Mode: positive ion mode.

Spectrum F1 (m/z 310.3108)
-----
310.311	100 (C20H40NO+ precursor)
270.279	8 (C17H36NO+ (C3H4 lost))
230.909	5
229.236	12
228.232	92 (C14H30NO+ (C6H10 lost))
184.890	6
175.034	8
158.964	9
123.081	5 (C8H11O+)
107.967	16
106.951	11
99.044	5
97.065	6 (C6H9O+)
90.977	27
87.044	4
83.086	7 (C6H11+)
81.070	6 (C6H9+)
80.948	5
73.029	7
69.070	8 (C5H9+)
60.045	6 (C2H6NO+)
57.070	11 (C4H9+)
-----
[M+H]+ of C20H39NO; a weak lead is N-cyclohexyltetradecanamide, CCCCCCCCCCCCCC(=O)NC1CCCCC1 or something close to it. Elutes at 7.0 min.
Possible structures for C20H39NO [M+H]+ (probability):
N-cyclohexyltetradecanamide, CCCCCCCCCCCCCC(=O)NC1CCCCC1: 0.57
other: 0.43

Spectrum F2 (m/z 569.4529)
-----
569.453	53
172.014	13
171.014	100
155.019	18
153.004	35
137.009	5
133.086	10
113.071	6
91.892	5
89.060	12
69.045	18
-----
Small ions: 133.086 C6H13O3+, 113.071 C5H9N2O+, 89.060 C4H9O2+, 69.045 C3H5N2+. Elutes at 7.1 min.

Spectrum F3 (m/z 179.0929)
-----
179.093	19 (C8H11N4O+ precursor)
161.082	11 (C8H9N4+ (H2O lost))
139.964	10
139.098	16
138.103	14
138.086	6
137.082	100 (C6H9N4+ (C2H2O lost))
136.087	13 (C7H10N3+ (HNCO lost))
135.117	7
131.975	6
129.979	10
123.081	6
122.072	9 (C6H8N3+ (C2H3NO lost))
120.056	7 (C6H6N3+ (C2H5NO lost))
113.964	25
111.968	47
110.072	9 (C5H8N3+ (C3H3NO lost))
97.076	15 (C5H9N2+ (C3H2N2O lost))
96.056	7 (C4H6N3+ (C4H5NO lost))
95.060	25 (C5H7N2+ (C3H4N2O lost))
68.050	7 (C4H6N+)
59.061	6 (C2H7N2+)
-----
Ion C8H11N4O+, likely [M+H]+ of C8H10N4O; structure open. Elutes at 7.1 min.

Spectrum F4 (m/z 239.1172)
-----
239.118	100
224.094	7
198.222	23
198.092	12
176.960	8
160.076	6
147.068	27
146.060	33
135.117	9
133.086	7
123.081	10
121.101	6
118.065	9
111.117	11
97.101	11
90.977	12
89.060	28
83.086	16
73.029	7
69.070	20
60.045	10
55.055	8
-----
Best ion formula, uncertain: C15H15N2O+. The call may need more than this one scan. Elutes at 6.9 min.

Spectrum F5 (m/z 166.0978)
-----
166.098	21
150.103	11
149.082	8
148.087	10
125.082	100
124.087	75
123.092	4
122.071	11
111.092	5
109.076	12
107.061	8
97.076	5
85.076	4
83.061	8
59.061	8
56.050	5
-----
Composition C8H12N3O+; not identified further. A better scan would help confirm this. Elutes at 7.4 min.

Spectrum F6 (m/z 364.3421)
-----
152.100	6
151.097	100 (C6H15O4+)
133.086	16
89.060	90
73.029	5 (C3H5O2+)
-----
[M+NH4]+ of C20H42O4; a weak lead is 2-[2-(2-tetradecoxyethoxy)ethoxy]ethanol, CCCCCCCCCCCCCCOCCOCCOCCO or something close to it. Likely class: Organooxygen compounds. Elutes at 6.7 min.
Possible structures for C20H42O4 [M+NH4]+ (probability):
2-[2-(2-tetradecoxyethoxy)ethoxy]ethanol, CCCCCCCCCCCCCCOCCOCCOCCO: 0.59
other: 0.41

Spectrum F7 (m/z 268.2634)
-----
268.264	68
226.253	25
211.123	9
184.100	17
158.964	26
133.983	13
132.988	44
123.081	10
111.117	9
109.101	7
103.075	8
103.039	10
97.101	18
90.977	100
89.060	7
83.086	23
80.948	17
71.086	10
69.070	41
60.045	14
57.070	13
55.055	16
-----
Best ion formula, uncertain: C17H34NO+. Elutes at 7.0 min.

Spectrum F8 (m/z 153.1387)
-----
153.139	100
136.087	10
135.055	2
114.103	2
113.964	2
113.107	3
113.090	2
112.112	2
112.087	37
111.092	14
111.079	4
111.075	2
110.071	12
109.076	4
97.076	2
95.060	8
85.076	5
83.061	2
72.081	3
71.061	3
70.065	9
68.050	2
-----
Composition C9H17N2+; not identified further. Elutes at 7.0 min.

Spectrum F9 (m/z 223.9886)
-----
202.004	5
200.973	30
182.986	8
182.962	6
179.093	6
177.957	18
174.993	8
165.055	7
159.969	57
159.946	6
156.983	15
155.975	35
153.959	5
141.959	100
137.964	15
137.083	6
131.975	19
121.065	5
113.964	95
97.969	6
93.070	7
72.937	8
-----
Reads as inorganic or metal-containing ion. Elutes at 7.3 min.

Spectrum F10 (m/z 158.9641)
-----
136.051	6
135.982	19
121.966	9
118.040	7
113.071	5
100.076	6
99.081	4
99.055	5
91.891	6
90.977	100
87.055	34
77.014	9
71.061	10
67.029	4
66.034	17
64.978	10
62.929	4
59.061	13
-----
Unknown. Elutes at 7.3 min.

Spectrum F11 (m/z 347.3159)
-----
313.197	7
264.083	7
247.978	6
234.928	12
210.016	8
176.161	6
169.086	8
158.965	8
152.100	9
151.097	58 (C6H15O4+)
135.003	10
133.086	18
132.987	11
132.068	6
91.891	9
90.977	73
90.063	10
89.060	100
82.945	11
80.948	9
73.915	6
64.978	40
-----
[M+H]+ of C20H42O4; probably 2-[2-(2-tetradecoxyethoxy)ethoxy]ethanol, CCCCCCCCCCCCCCOCCOCCOCCO or a near isomer. Elutes at 6.7 min.
Possible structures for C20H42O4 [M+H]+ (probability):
2-[2-(2-tetradecoxyethoxy)ethoxy]ethanol, CCCCCCCCCCCCCCOCCOCCOCCO: 0.71
other: 0.29

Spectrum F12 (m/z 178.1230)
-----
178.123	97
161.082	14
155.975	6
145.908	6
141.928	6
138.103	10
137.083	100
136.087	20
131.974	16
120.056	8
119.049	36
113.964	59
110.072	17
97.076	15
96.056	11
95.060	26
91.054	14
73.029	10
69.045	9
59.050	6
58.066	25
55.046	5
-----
Best ion formula, uncertain: C11H16NO+. Elutes at 6.9 min.

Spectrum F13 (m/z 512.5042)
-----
512.504	35 (C32H66NO3+ precursor)
486.942	5
335.075	6
311.821	6
284.266	12
283.263	79 (C18H35O2+)
274.275	5 (C16H36NO2+)
257.267	22
256.263	100 (C16H34NO+)
251.951	6
228.233	10 (C14H30NO+)
133.086	13
117.949	6
102.091	11 (C5H12NO+)
98.004	5
95.086	5 (C7H11+)
90.977	6
89.060	25
88.076	9 (C4H10NO+)
81.062	6
70.065	8 (C4H8N+)
57.070	10 (C4H9+)
-----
Composition C32H66NO3+; not identified further. A better scan would help confirm this. Elutes at 7.0 min.

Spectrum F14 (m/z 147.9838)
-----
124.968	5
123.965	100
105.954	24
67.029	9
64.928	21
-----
Reads as inorganic or metal-containing ion. Elutes at 7.2 min.

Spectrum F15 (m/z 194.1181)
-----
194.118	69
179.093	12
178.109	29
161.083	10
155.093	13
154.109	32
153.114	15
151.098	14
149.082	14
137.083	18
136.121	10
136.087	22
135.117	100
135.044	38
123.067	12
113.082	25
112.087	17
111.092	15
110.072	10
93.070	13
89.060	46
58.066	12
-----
Best ion formula, uncertain: C11H16NO2+. The call may need more than this one scan. Elutes at 7.3 min.

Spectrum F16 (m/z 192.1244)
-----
192.125	55 (C9H14N5+ precursor)
175.098	38 (C9H11N4+ (NH3 lost))
169.022	22
152.106	26 (C7H12N4+•)
151.098	46 (C7H11N4+ (C2H3N lost))
151.012	20
150.103	31 (C8H12N3+ (CH2N2 lost))
149.083	35 (C7H9N4+ (C2H5N lost))
136.087	20 (C7H10N3+ (C2H4N2 lost))
135.117	100
135.044	70
133.065	55
123.965	20
119.049	39
112.087	28 (C5H10N3+ (C4H4N2 lost))
111.092	20 (C6H11N2+ (C3H3N3 lost))
111.079	24
110.072	50 (C5H8N3+ (C4H6N2 lost))
97.076	19 (C5H9N2+ (C4H5N3 lost))
87.044	25
59.061	21 (C2H7N2+)
58.066	42 (C3H8N+)
-----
Best ion formula, uncertain: C9H14N5+. A better scan would help confirm this. Elutes at 7.1 min.

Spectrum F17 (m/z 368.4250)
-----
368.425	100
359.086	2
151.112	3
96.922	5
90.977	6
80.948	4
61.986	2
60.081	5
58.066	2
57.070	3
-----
Best ion formula, uncertain: C25H54N+. Elutes at 6.7 min.

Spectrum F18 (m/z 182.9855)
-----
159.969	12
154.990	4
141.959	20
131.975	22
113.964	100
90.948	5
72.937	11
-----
Reads as inorganic or metal-containing ion. Elutes at 7.0 min.

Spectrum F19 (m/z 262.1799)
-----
262.180	100 (C16H24NO2+ precursor)
236.935	6
217.746	7
203.180	8 (C15H23+ (CHNO2 lost))
169.086	6
123.080	8 (C8H11O+)
66.914	5
58.066	28 (C3H8N+)
-----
Best ion formula, uncertain: C16H24NO2+. Elutes at 7.1 min.
Possible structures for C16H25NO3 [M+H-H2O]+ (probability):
Axomadol, COc1cccc(C2(O)CC(O)CCC2CN(C)C)c1: 0.27
other: 0.73

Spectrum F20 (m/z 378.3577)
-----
195.123	20
184.889	5
176.066	4
158.964	8
151.097	14 (C6H15O4+)
133.086	16
117.091	15 (C6H13O2+)
107.967	17
106.950	5
99.117	6 (C7H15+)
90.977	21
89.060	44
85.101	54 (C6H13+)
80.948	8
73.029	5 (C3H5O2+)
72.089	5
71.086	80 (C5H11+)
69.070	5 (C5H9+)
59.050	41 (C3H7O+)
58.074	5
57.070	100 (C4H9+)
57.034	8 (C3H5O+)
-----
Ion C21H48NO4+, likely [M+NH4]+ of C21H44O4; structure open. Elutes at 7.0 min.
Possible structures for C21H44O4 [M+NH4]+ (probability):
1-[1-(1-dodecoxypropan-2-yloxy)propan-2-yloxy]propan-2-ol, CCCCCCCCCCCCOCC(C)OCC(C)OCC(C)O: 0.28
2-[2-(2-pentadecoxyethoxy)ethoxy]ethanol, CCCCCCCCCCCCCCCOCCOCCOCCO: 0.08
other: 0.64

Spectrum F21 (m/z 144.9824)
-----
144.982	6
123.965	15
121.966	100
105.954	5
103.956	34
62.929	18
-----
Reads as inorganic or metal-containing ion. Elutes at 6.9 min.

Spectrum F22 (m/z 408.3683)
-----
196.126	11
195.123	96 (C8H19O5+)
177.112	8
151.097	9 (C6H15O4+)
133.086	48
107.070	8 (C4H11O3+)
90.063	5
89.060	100
-----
[M+NH4]+ of C22H46O5; a weak lead is 2-[2-[2-(2-tetradecoxyethoxy)ethoxy]ethoxy]ethanol, CCCCCCCCCCCCCCOCCOCCOCCOCCO or something close to it. Likely class: Organooxygen compounds. Elutes at 6.7 min.
Possible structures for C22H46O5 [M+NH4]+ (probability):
2-[2-[2-(2-tetradecoxyethoxy)ethoxy]ethoxy]ethanol, CCCCCCCCCCCCCCOCCOCCOCCOCCO: 0.64
other: 0.36

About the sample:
Instrument: Q Exactive
Study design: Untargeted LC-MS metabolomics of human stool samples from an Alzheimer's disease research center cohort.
Sample: run type: pooled QC
Dataset: U19 Stanford ADRC Samples
MassIVE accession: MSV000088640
